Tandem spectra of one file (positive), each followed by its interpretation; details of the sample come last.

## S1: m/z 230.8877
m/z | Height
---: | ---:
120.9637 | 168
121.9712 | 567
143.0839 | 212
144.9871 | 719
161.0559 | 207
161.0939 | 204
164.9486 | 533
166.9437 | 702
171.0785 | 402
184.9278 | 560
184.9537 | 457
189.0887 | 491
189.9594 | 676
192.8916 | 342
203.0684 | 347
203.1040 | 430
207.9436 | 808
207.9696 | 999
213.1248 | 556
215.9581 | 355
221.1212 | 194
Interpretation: Formula: undetermined. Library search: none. Eluted at 834 s.

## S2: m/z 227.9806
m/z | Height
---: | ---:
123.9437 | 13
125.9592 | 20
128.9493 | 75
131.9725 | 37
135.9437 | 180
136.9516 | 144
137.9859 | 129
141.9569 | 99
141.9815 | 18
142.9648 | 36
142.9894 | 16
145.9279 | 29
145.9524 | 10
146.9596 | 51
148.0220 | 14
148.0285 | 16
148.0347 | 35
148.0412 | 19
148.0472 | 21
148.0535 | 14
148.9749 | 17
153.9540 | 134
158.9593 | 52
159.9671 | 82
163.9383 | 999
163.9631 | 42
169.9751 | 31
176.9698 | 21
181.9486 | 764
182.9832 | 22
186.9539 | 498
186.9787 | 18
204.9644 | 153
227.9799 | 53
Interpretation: Likely inorganic or metal-containing ion. (p = 0.80). Eluted at 851 s.

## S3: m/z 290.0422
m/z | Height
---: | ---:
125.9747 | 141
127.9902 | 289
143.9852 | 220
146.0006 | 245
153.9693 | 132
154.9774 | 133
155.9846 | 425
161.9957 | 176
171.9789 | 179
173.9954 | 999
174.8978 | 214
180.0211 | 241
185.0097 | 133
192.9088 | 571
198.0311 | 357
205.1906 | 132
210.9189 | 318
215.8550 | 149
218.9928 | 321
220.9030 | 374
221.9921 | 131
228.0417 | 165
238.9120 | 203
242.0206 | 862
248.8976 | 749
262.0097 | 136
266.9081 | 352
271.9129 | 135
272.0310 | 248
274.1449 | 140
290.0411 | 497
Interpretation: Probably not a sample metabolite as such: iron adduct ion, FeC7H21NO5Cl+. (p = 0.86). Eluted at 880 s.

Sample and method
MS platform: Orbitrap Fusion
Preparation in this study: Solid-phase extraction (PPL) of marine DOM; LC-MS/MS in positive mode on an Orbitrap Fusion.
Method: positive mode MS2, Orbitrap Fusion
Run type: pooled QC
Study: DOM Interlab-LCMS 2021 - lab20
Keywords: DOM, Inter-Lab study
